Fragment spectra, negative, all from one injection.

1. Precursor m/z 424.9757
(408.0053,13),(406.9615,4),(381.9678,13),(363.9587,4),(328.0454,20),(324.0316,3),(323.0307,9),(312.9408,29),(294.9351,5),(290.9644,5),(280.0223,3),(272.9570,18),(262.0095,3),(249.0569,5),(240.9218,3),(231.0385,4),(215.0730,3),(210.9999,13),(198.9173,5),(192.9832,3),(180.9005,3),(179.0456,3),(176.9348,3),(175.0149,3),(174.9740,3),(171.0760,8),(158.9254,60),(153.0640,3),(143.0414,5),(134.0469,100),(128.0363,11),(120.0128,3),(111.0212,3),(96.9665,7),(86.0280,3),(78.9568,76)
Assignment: Reads as inorganic or metal-containing ion. Estimated probability 0.80. The spectrum may be mixed. Elutes at 7.9 min.

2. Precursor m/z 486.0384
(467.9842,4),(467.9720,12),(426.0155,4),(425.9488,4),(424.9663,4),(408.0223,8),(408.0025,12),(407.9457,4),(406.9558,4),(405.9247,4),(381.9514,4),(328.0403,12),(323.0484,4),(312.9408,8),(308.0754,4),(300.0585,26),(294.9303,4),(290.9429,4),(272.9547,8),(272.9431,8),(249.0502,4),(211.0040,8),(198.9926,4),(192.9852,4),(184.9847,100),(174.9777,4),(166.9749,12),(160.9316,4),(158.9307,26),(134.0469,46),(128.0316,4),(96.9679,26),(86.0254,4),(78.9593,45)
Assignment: Reads as inorganic or metal-containing ion. Estimated probability 0.65. Elutes at 7.9 min.

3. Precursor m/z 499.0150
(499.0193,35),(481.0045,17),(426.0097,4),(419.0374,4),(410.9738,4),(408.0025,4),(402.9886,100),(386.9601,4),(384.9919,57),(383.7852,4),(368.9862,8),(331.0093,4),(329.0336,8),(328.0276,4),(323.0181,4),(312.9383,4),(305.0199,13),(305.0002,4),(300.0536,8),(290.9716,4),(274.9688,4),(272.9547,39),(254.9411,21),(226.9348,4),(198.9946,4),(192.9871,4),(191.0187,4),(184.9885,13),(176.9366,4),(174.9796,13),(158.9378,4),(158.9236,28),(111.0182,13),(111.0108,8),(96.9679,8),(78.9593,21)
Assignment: Reads as inorganic or metal-containing ion. Estimated probability 0.80. Elutes at 7.9 min.

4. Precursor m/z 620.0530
(620.0531,41) <precursor>,(577.0103,8) <C15H19N2O18P2- loss of C2H5N>,(403.9962,4),(402.9971,100),(384.9781,12),(323.0206,3),(305.0223,9),(158.9201,6),(111.0182,5),(96.9693,3)
Assignment: Tentatively CC(=O)NC1C(OP(=O)(O)OP(=O)(O)OCC2OC(n3ccc(=O)[nH]c3=O)C(O)C2O)OC(C(=O)O)C(O)C1O (C17H25N3O18P2, [M-H]-). Estimated probability 0.63. Elutes at 7.9 min.
Ranked candidates for C17H25N3O18P2 [M-H]-: CC(=O)NC1C(OP(=O)(O)OP(=O)(O)OCC2OC(n3ccc(=O)[nH]c3=O)C(O)C2O)OC(C(=O)O)C(O)C1O (63%); CC(=O)NC1C(O)OC(C(=O)OP(=O)(O)OP(=O)(O)OCC2OC(n3ccc(=O)[nH]c3=O)C(O)C2O)C(O)C1O (7%); COP(=O)(OC1OC(n2ccc(=O)[nH]c2=O)C(O)C1O)OP(=O)(O)OC(=O)C1OC(O)C(NC(C)=O)C(O)C1O (4%); other (26%)

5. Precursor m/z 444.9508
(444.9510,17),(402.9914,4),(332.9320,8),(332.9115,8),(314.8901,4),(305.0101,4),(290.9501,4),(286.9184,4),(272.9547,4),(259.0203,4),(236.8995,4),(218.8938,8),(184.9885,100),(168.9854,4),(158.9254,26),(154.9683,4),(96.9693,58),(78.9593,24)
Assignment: Reads as inorganic or metal-containing ion. Estimated probability 0.80. Elutes at 7.9 min.

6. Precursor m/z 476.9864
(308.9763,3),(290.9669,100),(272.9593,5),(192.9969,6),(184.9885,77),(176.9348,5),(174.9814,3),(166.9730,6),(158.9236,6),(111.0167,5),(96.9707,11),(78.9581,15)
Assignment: Reads as inorganic or metal-containing ion. Estimated probability 0.65. Elutes at 7.9 min.

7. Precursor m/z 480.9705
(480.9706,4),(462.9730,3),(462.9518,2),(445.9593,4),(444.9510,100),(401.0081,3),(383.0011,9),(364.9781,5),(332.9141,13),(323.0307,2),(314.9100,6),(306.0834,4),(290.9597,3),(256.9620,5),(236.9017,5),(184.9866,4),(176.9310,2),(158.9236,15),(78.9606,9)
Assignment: Reads as inorganic or metal-containing ion. Estimated probability 0.80. Elutes at 7.9 min.

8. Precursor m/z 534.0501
(444.9539,100) <C11H11O15P2- loss of C3H11N3>,(403.9906,25),(402.9943,43),(401.0081,12),(386.9933,12),(386.0099,12),(385.9767,19),(384.9946,12),(384.9781,25),(382.9956,12),(332.9141,12),(324.0316,42),(323.0307,53),(306.0096,6),(305.0248,12),(305.0150,12),(304.0562,6),(290.9836,12),(290.9644,12),(281.0201,6),(272.9593,12),(272.0918,6),(270.9503,6),(259.0249,12),(254.0780,6),(236.9082,12),(218.8751,6),(211.9992,6),(208.9821,12),(192.9891,12),(184.9809,6),(158.9290,37),(126.0392,6),(111.0167,12),(96.9734,19),(78.9568,54)
Assignment: Likely formula C14H23N3O15P2 ([M-H]-, ion C14H22N3O15P2-). Estimated probability 0.74. Elutes at 7.9 min.
Ranked candidates for C14H23N3O15P2 [M-H]-: UDP-4-amino-4-deoxy-arabinopyranose, NC1COC(OP(=O)(O)OP(=O)(O)OCC2OC(n3ccc(=O)[nH]c3=O)C(O)C2O)C(O)C1O (38%); N=c1ccn(C2OC(COP(=O)(O)OP(=O)(O)OC3OCC(O)C(O)C3O)C(O)C2O)c(O)n1 (6%); other (56%)

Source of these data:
Organism or sample type: Homo sapiens
MS platform: ABI Sciex 6600 TripleTOF
Preparation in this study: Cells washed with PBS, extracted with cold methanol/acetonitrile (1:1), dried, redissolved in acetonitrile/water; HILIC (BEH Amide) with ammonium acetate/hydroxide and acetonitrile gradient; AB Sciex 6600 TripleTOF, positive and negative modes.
Genotype: wild type
Strain: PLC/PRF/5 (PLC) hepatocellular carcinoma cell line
Material: Cultured cells
Run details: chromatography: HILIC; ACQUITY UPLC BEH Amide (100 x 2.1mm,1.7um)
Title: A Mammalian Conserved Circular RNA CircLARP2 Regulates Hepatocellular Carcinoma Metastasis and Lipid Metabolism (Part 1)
